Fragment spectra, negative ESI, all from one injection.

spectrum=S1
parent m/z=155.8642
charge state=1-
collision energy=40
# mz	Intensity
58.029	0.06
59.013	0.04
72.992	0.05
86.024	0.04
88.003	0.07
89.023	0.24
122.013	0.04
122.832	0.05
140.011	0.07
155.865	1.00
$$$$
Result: No annotation. The spectrum may be mixed. Retention 1.9 min.

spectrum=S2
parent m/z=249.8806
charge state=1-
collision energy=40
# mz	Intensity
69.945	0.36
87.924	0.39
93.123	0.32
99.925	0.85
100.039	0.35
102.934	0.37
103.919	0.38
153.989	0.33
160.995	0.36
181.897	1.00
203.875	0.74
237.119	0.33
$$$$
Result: Likely inorganic or metal-containing ion. The spectrum may be mixed. Retention 2.2 min.

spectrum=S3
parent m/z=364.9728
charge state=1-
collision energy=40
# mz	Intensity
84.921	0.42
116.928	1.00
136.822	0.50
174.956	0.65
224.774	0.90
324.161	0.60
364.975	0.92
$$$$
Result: Likely inorganic or metal-containing ion. Retention 2.3 min.

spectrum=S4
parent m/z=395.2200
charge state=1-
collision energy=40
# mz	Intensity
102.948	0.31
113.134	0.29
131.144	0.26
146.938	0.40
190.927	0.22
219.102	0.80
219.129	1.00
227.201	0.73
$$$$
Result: No confident match or formula. The spectrum may be mixed. Retention 2.4 min.

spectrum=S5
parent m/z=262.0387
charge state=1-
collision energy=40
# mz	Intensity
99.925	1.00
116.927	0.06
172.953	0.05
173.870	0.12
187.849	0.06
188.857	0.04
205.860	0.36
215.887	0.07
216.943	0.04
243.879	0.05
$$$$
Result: Likely inorganic or metal-containing ion. The spectrum may be mixed. Retention 2.6 min.

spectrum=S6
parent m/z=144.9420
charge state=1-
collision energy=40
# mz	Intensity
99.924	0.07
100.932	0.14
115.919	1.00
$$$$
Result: Likely inorganic or metal-containing ion. The spectrum may be mixed. Retention 2.7 min.

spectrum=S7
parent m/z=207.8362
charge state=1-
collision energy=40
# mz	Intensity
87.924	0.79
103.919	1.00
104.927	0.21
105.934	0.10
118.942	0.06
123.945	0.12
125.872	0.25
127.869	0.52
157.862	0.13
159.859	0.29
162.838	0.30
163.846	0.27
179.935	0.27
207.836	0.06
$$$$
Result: Likely inorganic or metal-containing ion. The spectrum may be mixed. Retention 2.7 min.

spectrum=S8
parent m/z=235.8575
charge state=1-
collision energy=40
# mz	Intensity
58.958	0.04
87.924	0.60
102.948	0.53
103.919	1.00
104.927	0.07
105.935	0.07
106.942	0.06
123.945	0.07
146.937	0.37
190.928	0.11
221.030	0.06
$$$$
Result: Likely inorganic or metal-containing ion. The spectrum may be mixed. Retention 2.9 min.

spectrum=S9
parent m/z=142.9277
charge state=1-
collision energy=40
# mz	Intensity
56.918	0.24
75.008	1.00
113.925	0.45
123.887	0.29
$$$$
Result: Likely inorganic or metal-containing ion. The spectrum may be mixed. Retention 3.0 min.

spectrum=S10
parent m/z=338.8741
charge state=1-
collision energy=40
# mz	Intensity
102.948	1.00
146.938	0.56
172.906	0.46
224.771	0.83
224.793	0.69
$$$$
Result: Likely inorganic or metal-containing ion. The spectrum may be mixed. Retention 3.1 min.

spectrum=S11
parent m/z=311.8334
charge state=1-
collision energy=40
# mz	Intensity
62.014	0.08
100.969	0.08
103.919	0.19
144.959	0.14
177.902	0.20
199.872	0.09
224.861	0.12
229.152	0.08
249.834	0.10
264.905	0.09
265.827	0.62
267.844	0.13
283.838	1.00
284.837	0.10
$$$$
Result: Likely inorganic or metal-containing ion. The spectrum may be mixed. Retention 3.1 min.

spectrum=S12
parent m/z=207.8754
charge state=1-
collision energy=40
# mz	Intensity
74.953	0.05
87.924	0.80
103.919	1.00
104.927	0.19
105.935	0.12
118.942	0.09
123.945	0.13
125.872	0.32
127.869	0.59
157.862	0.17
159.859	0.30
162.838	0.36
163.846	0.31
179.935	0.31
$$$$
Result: Likely inorganic or metal-containing ion. The spectrum may be mixed. Retention 3.2 min.

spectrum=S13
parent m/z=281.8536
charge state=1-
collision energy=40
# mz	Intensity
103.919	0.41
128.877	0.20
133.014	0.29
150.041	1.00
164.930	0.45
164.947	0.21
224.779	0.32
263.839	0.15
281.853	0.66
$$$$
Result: Likely inorganic or metal-containing ion. The spectrum may be mixed. Retention 3.3 min.

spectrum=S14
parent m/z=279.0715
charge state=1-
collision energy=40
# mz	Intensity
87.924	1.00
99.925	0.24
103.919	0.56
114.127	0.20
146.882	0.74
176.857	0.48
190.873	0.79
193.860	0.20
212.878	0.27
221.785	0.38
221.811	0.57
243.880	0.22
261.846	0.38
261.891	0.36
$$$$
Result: Likely inorganic or metal-containing ion. The spectrum may be mixed. Retention 3.7 min.

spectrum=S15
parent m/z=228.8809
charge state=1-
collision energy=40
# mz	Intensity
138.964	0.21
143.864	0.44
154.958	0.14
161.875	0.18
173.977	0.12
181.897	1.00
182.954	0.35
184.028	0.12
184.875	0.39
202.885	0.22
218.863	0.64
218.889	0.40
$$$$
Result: Likely inorganic or metal-containing ion. The spectrum may be mixed. Retention 3.9 min.

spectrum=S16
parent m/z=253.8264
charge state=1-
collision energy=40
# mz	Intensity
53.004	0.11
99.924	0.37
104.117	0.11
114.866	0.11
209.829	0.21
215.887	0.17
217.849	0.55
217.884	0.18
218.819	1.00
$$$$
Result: Likely inorganic or metal-containing ion. The spectrum may be mixed. Retention 4.1 min.

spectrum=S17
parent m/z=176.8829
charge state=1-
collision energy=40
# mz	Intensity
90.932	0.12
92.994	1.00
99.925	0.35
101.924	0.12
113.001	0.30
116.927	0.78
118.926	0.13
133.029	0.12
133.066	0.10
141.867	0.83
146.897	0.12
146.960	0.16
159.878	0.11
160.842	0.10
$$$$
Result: Likely inorganic or metal-containing ion. The spectrum may be mixed. Retention 4.2 min.

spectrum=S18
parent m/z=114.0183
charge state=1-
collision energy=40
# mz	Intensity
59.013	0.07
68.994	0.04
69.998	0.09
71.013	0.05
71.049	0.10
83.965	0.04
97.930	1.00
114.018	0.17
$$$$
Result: Not annotated. The spectrum may be mixed. Retention 4.3 min.

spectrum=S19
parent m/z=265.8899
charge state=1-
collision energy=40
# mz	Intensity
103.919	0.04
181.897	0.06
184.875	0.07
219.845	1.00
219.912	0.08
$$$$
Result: Likely inorganic or metal-containing ion. The spectrum may be mixed. Retention 4.6 min.

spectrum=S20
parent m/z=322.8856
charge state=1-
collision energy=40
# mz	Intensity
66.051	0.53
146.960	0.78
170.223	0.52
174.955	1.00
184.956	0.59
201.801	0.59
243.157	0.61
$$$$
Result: Likely inorganic or metal-containing ion. The spectrum may be mixed. Retention 4.6 min.

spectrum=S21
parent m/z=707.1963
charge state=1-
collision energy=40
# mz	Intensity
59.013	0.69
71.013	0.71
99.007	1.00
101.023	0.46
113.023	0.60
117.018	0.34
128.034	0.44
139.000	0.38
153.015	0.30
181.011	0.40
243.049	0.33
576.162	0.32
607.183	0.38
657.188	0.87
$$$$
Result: No annotation. Retention 4.9 min.

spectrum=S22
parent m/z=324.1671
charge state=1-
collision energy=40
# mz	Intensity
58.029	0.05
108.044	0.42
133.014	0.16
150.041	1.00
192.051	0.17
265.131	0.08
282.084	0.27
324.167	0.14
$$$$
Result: Ion formula probably C14H22N5O4-. The spectrum may be mixed. Retention 5.1 min.
Peaks: 324.167 C14H22N5O4- (precursor); 265.131 C12H17N4O3- (loss of C2H5NO); 192.051 C7H6N5O2- (loss of C7H16O2); 150.041 C5H4N5O- (loss of C9H18O3); 108.044 C6H6NO-; 58.029 C2H4NO-
Chance of each structure for C14H23N5O4 [M-H]-: CCOC(CC(CO)Cn1cnc2c(=O)[nH]c(N)nc21)OCC, p=0.22; CC(C)OCC(CO)(CO)CCn1cnc2c(=O)[nH]c(N)nc21, p=0.03; none of these, p=0.75

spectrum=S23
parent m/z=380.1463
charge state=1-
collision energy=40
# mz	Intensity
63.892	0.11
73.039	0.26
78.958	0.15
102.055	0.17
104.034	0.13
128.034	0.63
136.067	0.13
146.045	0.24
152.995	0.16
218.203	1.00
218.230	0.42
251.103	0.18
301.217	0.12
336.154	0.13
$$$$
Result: Precursor loses CO2 to 336.154, C5H7NO3 to 251.103. Retention 5.2 min.

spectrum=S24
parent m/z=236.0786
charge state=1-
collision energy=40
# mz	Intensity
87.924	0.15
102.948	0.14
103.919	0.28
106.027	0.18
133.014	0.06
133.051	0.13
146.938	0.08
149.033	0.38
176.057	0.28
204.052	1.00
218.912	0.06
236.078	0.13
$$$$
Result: Ion formula probably C9H10N5O3-. The spectrum may be mixed. Retention 5.2 min.
Peaks: 236.078 C9H10N5O3- (precursor); 204.052 C8H6N5O2- (loss of CH4O); 176.057 C7H6N5O- (loss of C2H4O2); 133.051 C6H5N4- (loss of C3H5NO3)

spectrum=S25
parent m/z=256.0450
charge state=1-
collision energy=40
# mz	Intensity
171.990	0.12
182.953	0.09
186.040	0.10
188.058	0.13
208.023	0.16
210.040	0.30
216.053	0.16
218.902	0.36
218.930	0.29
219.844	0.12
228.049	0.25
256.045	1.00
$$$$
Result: The ion is C9H7N5NaO3-. Class: Pteridines and derivatives. This ion alone may not settle the call. Retention 5.2 min.
Peaks: 256.045 C9H7N5NaO3- (precursor); 228.049 C8H7N5NaO2- (loss of CO); 216.053 C9H6N5O2- (loss of HNaO); 210.040 C8H5N5NaO- (loss of CH2O2); 188.058 C8H6N5O- (loss of CHNaO2)

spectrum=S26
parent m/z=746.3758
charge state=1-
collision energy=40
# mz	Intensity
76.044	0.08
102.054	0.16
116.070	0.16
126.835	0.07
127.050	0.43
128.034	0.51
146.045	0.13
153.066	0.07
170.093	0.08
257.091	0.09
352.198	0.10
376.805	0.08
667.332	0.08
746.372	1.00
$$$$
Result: No confident match or formula. Retention 5.3 min.

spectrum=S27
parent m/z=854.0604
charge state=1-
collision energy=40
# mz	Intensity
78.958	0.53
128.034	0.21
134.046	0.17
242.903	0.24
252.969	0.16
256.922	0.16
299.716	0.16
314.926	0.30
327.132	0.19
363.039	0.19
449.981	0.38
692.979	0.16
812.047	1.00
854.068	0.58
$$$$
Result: Precursor loses C2H2O to 812.047. Retention 5.3 min.

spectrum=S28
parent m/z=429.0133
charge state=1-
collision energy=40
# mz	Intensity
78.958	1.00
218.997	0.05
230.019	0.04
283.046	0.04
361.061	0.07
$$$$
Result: Likely inorganic or metal-containing ion. Retention 5.3 min.

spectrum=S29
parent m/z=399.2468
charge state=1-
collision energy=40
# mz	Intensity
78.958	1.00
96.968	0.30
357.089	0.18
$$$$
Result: Formula candidates: C18H40O7P- (score 0.19, explains 71%). The spectrum may be mixed. Retention 5.3 min.

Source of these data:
Source: Edwardsiella tarda
Instrument: Agilent 6470A
Treatment: exogenous L-arginine
Strain: ATCC 15947
Time: 5 h
Material: Bacterial cells
Medium: M9 minimal medium
Sample: sample source: Wild-type
Study: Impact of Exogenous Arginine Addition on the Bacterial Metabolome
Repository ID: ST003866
